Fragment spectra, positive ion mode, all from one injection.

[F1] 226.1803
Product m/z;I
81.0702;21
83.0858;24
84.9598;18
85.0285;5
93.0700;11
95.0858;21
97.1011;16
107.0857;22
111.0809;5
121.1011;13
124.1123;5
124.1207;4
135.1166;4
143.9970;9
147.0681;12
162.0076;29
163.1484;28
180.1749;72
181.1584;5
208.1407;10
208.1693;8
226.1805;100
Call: Small ions: 163.1484 C12H19+, 135.1166 C10H15+, 124.1123 C8H14N+, 121.1011 C9H13+, 111.0809 C7H11O+, 107.0857 C8H11+, 97.1011 C7H13+, 95.0858 C7H11+, 93.0700 C7H9+, 85.0285 C4H5O2+, 83.0858 C6H11+, 81.0702 C6H9+. RT = 7.3 min

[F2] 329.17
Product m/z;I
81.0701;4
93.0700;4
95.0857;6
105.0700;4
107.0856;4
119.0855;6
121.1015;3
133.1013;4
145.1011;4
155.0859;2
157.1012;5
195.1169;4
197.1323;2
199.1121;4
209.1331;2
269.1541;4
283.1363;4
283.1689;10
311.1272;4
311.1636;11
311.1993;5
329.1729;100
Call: Small ions: 155.0859 C12H11+, 121.1015 C9H13+, 119.0855 C9H11+, 107.0856 C8H11+, 105.0700 C8H9+, 95.0857 C7H11+, 93.0700 C7H9+, 81.0701 C6H9+. RT = 7.4 min

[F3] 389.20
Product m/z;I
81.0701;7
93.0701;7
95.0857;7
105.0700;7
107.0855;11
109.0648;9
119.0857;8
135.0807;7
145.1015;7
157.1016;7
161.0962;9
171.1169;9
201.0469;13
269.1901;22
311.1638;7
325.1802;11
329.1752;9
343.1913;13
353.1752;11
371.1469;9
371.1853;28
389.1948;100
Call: Small ions: 171.1169 C13H15+, 135.0807 C9H11O+, 119.0857 C9H11+, 109.0648 C7H9O+, 107.0855 C8H11+, 105.0700 C8H9+, 95.0857 C7H11+, 93.0701 C7H9+, 81.0701 C6H9+. RT = 7.4 min

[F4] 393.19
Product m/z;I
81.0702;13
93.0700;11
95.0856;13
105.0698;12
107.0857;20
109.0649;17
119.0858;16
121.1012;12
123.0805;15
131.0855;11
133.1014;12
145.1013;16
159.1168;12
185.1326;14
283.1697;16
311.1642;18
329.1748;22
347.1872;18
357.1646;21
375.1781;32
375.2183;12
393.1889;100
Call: Small ions: 159.1168 C12H15+, 131.0855 C10H11+, 123.0805 C8H11O+, 121.1012 C9H13+, 119.0858 C9H11+, 109.0649 C7H9O+, 107.0857 C8H11+, 105.0698 C8H9+, 95.0856 C7H11+, 93.0700 C7H9+, 81.0702 C6H9+. RT = 7.4 min

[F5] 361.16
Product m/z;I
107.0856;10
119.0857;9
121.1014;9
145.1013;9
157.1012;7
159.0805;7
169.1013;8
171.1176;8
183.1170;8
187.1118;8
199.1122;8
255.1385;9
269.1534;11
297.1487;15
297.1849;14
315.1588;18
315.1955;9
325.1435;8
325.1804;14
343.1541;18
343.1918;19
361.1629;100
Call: Probably not a sample metabolite as such: calcium adduct ion, CaC15H31NO4S+. RT = 7.5 min

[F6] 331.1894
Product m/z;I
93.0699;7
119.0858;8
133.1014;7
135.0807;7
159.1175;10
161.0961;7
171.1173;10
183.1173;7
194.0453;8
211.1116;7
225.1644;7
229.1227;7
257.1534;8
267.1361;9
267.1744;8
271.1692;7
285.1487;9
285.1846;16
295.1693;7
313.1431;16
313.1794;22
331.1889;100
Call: Small ions: 171.1173 C13H15+, 159.1175 C12H15+, 135.0807 C9H11O+, 119.0858 C9H11+, 93.0699 C7H9+. RT = 7.5 min

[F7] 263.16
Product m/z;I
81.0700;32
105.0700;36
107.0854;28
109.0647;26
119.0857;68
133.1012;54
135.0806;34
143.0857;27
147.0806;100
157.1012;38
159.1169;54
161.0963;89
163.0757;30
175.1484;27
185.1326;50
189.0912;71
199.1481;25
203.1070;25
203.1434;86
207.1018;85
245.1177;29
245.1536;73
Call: Small ions: 109.0647 C7H9O+, 107.0854 C8H11+, 81.0700 C6H9+. RT = 7.5 min

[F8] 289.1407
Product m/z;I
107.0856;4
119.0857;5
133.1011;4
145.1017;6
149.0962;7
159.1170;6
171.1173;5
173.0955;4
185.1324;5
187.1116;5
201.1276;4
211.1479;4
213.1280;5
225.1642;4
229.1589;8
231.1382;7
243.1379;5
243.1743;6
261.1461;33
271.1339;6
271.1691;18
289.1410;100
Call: Small ions: 159.1170 C12H15+, 149.0962 C10H13O+, 119.0857 C9H11+, 107.0856 C8H11+. RT = 7.5 min

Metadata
Source given for the study: environmental samples
Mass spectrometer: Q Exactive
Sample: material: seawater dissolved organic matter; method: C18 reverse phase, positive ESI, Q Exactive; latitude and longitude as deposited: 34.85 N, 121.47 W; extract: PPL solid-phase extraction, methanol elution
Dataset: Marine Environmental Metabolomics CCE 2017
